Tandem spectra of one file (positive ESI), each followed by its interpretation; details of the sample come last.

{"SpectrumId": "F1", "Precursor": 536.3579, "ChargeState": "1+", "peaks": [[86.096, 5, "C5H12N+"], [95.085, 2], [104.107, 100, "C5H14NO+"], [119.086, 3], [132.102, 24, "C6H14NO2+"], [178.107, 6, "C7H16NO4+"], [536.358, 81, "C30H50NO7+ (precursor)"]]}
ID: Composition C30H50NO7+; not identified further. This scan alone may not settle the call. RT = 9.9 min

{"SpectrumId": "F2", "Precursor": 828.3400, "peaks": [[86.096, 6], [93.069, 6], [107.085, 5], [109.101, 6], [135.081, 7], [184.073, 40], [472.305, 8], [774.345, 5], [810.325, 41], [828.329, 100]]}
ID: Fragments with one fitting formula: 135.081 C9H11O+, 109.101 C8H13+, 107.085 C8H11+, 93.069 C7H9+, 86.096 C5H12N+. Formula: undetermined. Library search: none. RT = 10.0 min

{"SpectrumId": "F3", "Precursor": 562.3734, "ChargeState": "1+", "peaks": [[86.096, 4, "C5H12N+"], [104.107, 100, "C5H14NO+"], [132.102, 23, "C6H14NO2+"], [178.107, 5, "C7H16NO4+"], [562.373, 63, "C32H52NO7+ (precursor)"]]}
ID: [M+H]+ of C32H51NO7; a weak lead is LDGCC 22:6, CCC=CCC=CCC=CCC=CCC=CCC=CCCC(=O)OCC(O)COC(OCC[N+](C)(C)C)C(=O)[O-] or something close to it. Likely class: Glycerolipids. RT = 10.1 min.
Ranked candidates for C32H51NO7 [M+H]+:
  LDGCC 22:6, CCC=CCC=CCC=CCC=CCC=CCC=CCCC(=O)OCC(O)COC(OCC[N+](C)(C)C)C(=O)[O-] (0.67)
  CCC=CCC=CCC=CCC=CCC=CCC=CCCC(=O)OC(CO)COC(OCC[N+](C)(C)C)C(=O)[O-] (in silico) (0.03)
  none of these (0.30)

{"SpectrumId": "F4", "Precursor": 300.1950, "ChargeState": "1+", "peaks": [[81.070, 10, "C6H9+"], [86.060, 10, "C4H8NO+"], [95.085, 11, "C7H11+"], [121.101, 9, "C9H13+ loss of C10H13NO2"], [200.142, 19, "C14H18N+ loss of C5H8O2"], [228.138, 50, "C15H18NO+ loss of C4H8O"], [265.216, 32], [282.279, 16], [283.227, 10], [300.197, 100, "C19H26NO2+ (precursor)"]]}
ID: Likely formula C19H25NO2 ([M+H]+, ion C19H26NO2+). Likely class: Indoles and derivatives. This scan alone may not settle the call. RT = 10.4 min

{"SpectrumId": "F5", "Precursor": 300.1952, "ChargeState": "1+", "peaks": [[89.060, 4], [170.096, 4], [172.112, 17, "C12H14N+ loss of C7H12O2"], [184.111, 6, "C13H14N+ loss of C6H12O2"], [212.143, 100, "C15H18N+ loss of C4H8O2"], [228.138, 56, "C15H18NO+ loss of C4H8O"], [240.174, 6, "C17H22N+ loss of C2H4O2"], [265.215, 4], [268.169, 23, "C18H22NO+ loss of CH4O"], [300.196, 31, "C19H26NO2+ (precursor)"]]}
ID: Likely formula C19H25NO2 ([M+H]+, ion C19H26NO2+). Likely class: Indoles and derivatives. RT = 10.5 min

{"SpectrumId": "F6", "Precursor": 286.1797, "ChargeState": "1+", "peaks": [[95.085, 38, "C7H11+ loss of C11H13NO2"], [109.101, 100, "C8H13+ loss of C10H11NO2"], [123.117, 68, "C9H15+ loss of C9H9NO2"], [127.111, 28, "C8H15O+ loss of C10H9NO"], [137.132, 48, "C10H17+ loss of C8H7NO2"], [191.179, 31], [233.226, 28], [268.299, 31], [269.247, 60], [286.184, 28]]}
ID: Best ion formula, uncertain: C18H24NO2+. RT = 10.5 min

{"SpectrumId": "F7", "Precursor": 876.5097, "ChargeState": "1+", "peaks": [[85.065, 28, "C5H9O+"], [133.101, 30, "C10H13+"], [149.096, 49, "C10H13O+"], [161.096, 43, "C11H13O+"], [167.106, 39, "C10H15O2+"], [177.091, 53, "C11H13O2+"], [195.101, 77, "C11H15O3+"], [213.111, 100, "C11H17O4+"], [805.452, 33, "C47H65O11+ loss of H9NO3"], [823.461, 31, "C47H67O12+ loss of 2 H2O + NH3"]]}
ID: [M+NH4]+ of C47H70O14; a weak lead is CC1=CC(C)CC2(C)CCC(O2)C23CCC(C)(CC(O2)C2OC(C)(CC2=O)C2OC4(CCCC(O4)C(C)C(=O)OC4CC(C5(O)OCCC(C)C5O)OC4C=C1)CCC2O)O3 or something close to it. RT = 10.5 min

{"SpectrumId": "F8", "Precursor": 270.1847, "ChargeState": "1+", "peaks": [[102.091, 7, "C5H12NO+ loss of C13H12"], [158.154, 28], [172.084, 5], [172.112, 7, "C12H14N+ loss of C6H10O"], [200.143, 6, "C14H18N+ loss of C4H6O"], [212.143, 11, "C15H18N+ loss of C3H6O"], [214.130, 10], [214.159, 100, "C15H20N+ loss of C3H4O"], [228.146, 7], [270.185, 80, "C18H24NO+ (precursor)"]]}
ID: Best ion formula, uncertain: C18H24NO+. RT = 10.8 min.
Ranked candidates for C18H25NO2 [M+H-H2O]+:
  Allylprodine, C=CCC1CN(C)CCC1(OC(=O)CC)c1ccccc1 (0.30)
  none of these (0.70)

{"SpectrumId": "F9", "Precursor": 380.3368, "ChargeState": "1+", "peaks": [[85.101, 6, "C6H13+"], [89.060, 98], [107.070, 8, "C4H11O3+"], [133.086, 52], [142.938, 16], [151.096, 9, "C6H15O4+"], [177.112, 11], [195.122, 100, "C8H19O5+ loss of C12H27N"], [339.157, 30], [363.310, 18, "C20H43O5+ loss of NH3"]]}
ID: [M+NH4]+ of C20H42O5; probably 3,6,9,12-Tetraoxatetracosan-1-ol, CCCCCCCCCCCCOCCOCCOCCOCCO or a near isomer. Likely class: Organooxygen compounds. RT = 10.8 min.
Ranked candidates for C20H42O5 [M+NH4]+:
  3,6,9,12-Tetraoxatetracosan-1-ol, CCCCCCCCCCCCOCCOCCOCCOCCO (0.80)
  2-[2-[2-[2-(3-methylundecoxy)ethoxy]ethoxy]ethoxy]ethanol, CCCCCCCCC(C)CCOCCOCCOCCOCCO (0.06)
  none of these (0.14)

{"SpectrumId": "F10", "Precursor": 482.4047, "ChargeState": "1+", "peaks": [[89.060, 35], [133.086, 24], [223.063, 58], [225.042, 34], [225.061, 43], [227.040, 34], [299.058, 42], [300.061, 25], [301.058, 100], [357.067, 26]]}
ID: Likely formula C25H52O7 ([M+NH4]+, ion C25H56NO7+). RT = 10.9 min

{"SpectrumId": "F11", "Precursor": 424.3627, "ChargeState": "1+", "peaks": [[85.101, 17, "C6H13+"], [89.060, 100], [97.101, 3], [133.086, 60], [151.096, 5, "C6H15O4+"], [177.112, 12], [195.122, 3], [239.149, 22, "C10H23O6+ loss of C12H27N"], [257.247, 6], [407.336, 30, "C22H47O6+ loss of NH3"]]}
ID: [M+NH4]+ of C22H46O6; probably Laureth-5, CCCCCCCCCCCCOCCOCCOCCOCCOCCO or a near isomer. Likely class: Organooxygen compounds. RT = 10.9 min.
Ranked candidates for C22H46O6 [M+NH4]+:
  Laureth-5, CCCCCCCCCCCCOCCOCCOCCOCCOCCO (0.82)
  none of these (0.18)

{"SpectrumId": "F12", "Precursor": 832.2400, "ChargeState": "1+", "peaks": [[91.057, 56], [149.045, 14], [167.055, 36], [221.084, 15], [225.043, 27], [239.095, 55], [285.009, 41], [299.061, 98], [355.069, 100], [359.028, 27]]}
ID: Reads as siloxane background ion. RT = 10.9 min

{"SpectrumId": "F13", "Precursor": 350.3264, "ChargeState": "1+", "peaks": [[85.101, 27, "C6H13+"], [89.060, 88], [107.070, 5, "C4H11O3+"], [113.096, 4, "C7H13O+"], [133.086, 24], [151.096, 100, "C6H15O4+ loss of C13H29N"], [255.210, 5], [273.221, 18], [315.232, 3], [333.299, 17, "C19H41O4+ loss of NH3"]]}
ID: [M+NH4]+ of C19H40O4; a weak lead is 2-[2-(2-tridecoxyethoxy)ethoxy]ethanol, CCCCCCCCCCCCCOCCOCCOCCO or something close to it. Likely class: Organooxygen compounds. RT = 11.0 min.
Ranked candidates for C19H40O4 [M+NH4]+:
  2-[2-(2-tridecoxyethoxy)ethoxy]ethanol, CCCCCCCCCCCCCOCCOCCOCCO (0.56)
  none of these (0.44)

{"SpectrumId": "F14", "Precursor": 482.4047, "ChargeState": "1+", "peaks": [[85.101, 22, "C6H13+"], [89.060, 100], [95.085, 10, "C7H11+"], [109.101, 13, "C8H13+"], [133.086, 67], [133.100, 9, "C10H13+"], [177.112, 19], [227.200, 41, "C14H27O2+"], [283.174, 32, "C12H27O7+ loss of C13H29N"], [465.378, 15, "C25H53O7+ loss of NH3"]]}
ID: Likely formula C25H52O7 ([M+NH4]+, ion C25H56NO7+). Likely class: Organooxygen compounds. This scan alone may not settle the call. RT = 11.0 min.
Ranked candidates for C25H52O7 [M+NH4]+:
  CCCCCCCCCCCCCOCCOCCOCCOCCOCCOCCO (0.22)
  CCCCCCCCCCCC(C)OCCOCCOCCOCCOCCOCCO (in silico) (0.06)
  none of these (0.72)

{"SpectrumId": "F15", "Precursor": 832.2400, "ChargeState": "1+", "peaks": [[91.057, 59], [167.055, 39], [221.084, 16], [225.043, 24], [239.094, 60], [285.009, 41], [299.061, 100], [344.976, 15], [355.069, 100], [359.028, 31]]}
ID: Reads as siloxane background ion. RT = 11.0 min

{"SpectrumId": "F16", "Precursor": 350.3263, "ChargeState": "1+", "peaks": [[85.101, 13, "C6H13+"], [89.060, 88], [107.070, 5, "C4H11O3+"], [133.086, 14], [151.096, 100, "C6H15O4+ loss of C13H29N"], [227.200, 2], [333.301, 4]]}
ID: [M+NH4]+ of C19H40O4; a weak lead is 2-[2-(2-tridecoxyethoxy)ethoxy]ethanol, CCCCCCCCCCCCCOCCOCCOCCO or something close to it. Likely class: Organooxygen compounds. RT = 11.1 min.
Ranked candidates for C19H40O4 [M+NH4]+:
  2-[2-(2-tridecoxyethoxy)ethoxy]ethanol, CCCCCCCCCCCCCOCCOCCOCCO (0.56)
  2-[2-[2-(11-methyldodecoxy)ethoxy]ethoxy]ethanol, CC(C)CCCCCCCCCCOCCOCCOCCO (0.07)
  none of these (0.37)

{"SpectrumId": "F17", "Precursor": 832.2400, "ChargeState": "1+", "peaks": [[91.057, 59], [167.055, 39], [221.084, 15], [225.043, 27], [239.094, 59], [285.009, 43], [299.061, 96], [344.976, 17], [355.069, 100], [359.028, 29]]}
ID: Reads as siloxane background ion. RT = 11.1 min

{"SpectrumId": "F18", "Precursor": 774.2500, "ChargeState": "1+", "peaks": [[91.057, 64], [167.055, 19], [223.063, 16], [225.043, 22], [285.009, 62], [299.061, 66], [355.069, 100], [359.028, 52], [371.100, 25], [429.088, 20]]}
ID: Reads as siloxane background ion. RT = 11.1 min

{"SpectrumId": "F19", "Precursor": 468.3889, "ChargeState": "1+", "peaks": [[85.101, 15, "C6H13+"], [89.060, 100], [95.085, 6, "C7H11+"], [107.085, 4, "C8H11+"], [109.101, 4, "C8H13+"], [133.086, 51], [177.112, 16], [257.247, 9, "C16H33O2+"], [283.175, 12, "C12H27O7+ loss of C12H27N"], [451.363, 20, "C24H51O7+ loss of NH3"]]}
ID: Likely formula C24H50O7 ([M+NH4]+, ion C24H54NO7+). Likely class: Organooxygen compounds. RT = 11.2 min.
Ranked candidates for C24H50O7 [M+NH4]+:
  Hexaethylene glycol monododecyl ether, CCCCCCCCCCCCOCCOCCOCCOCCOCCOCCO (0.38)
  CCCCCCCCCCC(C)OCCOCCOCCOCCOCCOCCO (in silico) (0.05)
  none of these (0.57)

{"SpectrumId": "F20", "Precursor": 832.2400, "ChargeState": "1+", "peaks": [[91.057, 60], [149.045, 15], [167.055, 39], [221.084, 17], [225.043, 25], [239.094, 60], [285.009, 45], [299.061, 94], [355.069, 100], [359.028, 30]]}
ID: Reads as siloxane background ion. RT = 11.2 min

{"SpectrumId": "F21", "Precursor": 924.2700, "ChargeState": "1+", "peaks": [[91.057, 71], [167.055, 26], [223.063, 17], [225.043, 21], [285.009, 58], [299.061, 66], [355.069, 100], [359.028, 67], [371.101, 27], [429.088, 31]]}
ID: Reads as siloxane background ion. RT = 11.2 min

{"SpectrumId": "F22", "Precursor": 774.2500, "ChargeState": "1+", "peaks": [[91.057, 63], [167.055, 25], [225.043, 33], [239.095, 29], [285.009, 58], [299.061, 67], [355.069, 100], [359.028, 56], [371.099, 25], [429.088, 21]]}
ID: Reads as siloxane background ion. RT = 11.2 min

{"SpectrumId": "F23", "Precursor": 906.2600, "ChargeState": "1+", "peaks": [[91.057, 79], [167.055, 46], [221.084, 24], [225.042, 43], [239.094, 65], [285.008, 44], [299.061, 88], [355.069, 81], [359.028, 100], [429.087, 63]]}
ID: Reads as siloxane background ion. RT = 11.3 min

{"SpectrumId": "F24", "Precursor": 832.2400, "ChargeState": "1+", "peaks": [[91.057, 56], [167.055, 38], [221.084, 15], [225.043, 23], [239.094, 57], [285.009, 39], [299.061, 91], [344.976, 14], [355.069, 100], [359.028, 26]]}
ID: Reads as siloxane background ion. RT = 11.3 min

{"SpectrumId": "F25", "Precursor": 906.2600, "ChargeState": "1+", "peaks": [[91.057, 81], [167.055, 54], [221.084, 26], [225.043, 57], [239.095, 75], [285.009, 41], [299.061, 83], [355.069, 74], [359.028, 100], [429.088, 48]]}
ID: Reads as siloxane background ion. RT = 11.4 min

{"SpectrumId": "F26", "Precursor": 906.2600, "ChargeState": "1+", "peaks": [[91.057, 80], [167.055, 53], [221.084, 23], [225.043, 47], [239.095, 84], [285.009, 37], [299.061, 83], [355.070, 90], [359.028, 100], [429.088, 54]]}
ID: Reads as siloxane background ion. RT = 11.5 min

{"SpectrumId": "F27", "Precursor": 524.4512, "ChargeState": "1+", "peaks": [[89.060, 78], [133.086, 63], [151.096, 6, "C6H15O4+"], [177.112, 11], [195.122, 4, "C8H19O5+"], [239.148, 100, "C10H23O6+"]]}
ID: Likely formula C28H58O7 ([M+NH4]+, ion C28H62NO7+). RT = 11.5 min.
Ranked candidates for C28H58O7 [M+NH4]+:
  CCCCCCCCCCCCCCCCOCCOCCOCCOCCOCCOCCO (0.24)
  CCCCCCCCCCCCCCCCC(O)COCCOCCOCCOCCOCCO (in silico) (0.03)
  none of these (0.73)

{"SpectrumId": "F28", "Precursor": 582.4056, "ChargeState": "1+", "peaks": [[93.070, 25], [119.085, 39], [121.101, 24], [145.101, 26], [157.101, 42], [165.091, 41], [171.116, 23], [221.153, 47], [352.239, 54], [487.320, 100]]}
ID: Fragments with one fitting formula: 171.116 C13H15+, 157.101 C12H13+, 145.101 C11H13+, 121.101 C9H13+, 119.085 C9H11+, 93.070 C7H9+. Formula: undetermined. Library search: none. RT = 11.5 min

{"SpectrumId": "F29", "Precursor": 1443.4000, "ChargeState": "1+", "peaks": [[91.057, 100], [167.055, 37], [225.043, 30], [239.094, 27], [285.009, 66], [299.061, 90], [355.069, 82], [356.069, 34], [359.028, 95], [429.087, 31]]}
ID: Reads as siloxane background ion. RT = 11.5 min

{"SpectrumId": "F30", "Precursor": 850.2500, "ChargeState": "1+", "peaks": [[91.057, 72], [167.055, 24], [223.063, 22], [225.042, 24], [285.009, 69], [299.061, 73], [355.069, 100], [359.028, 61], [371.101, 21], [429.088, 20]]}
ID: Reads as siloxane background ion. RT = 11.5 min
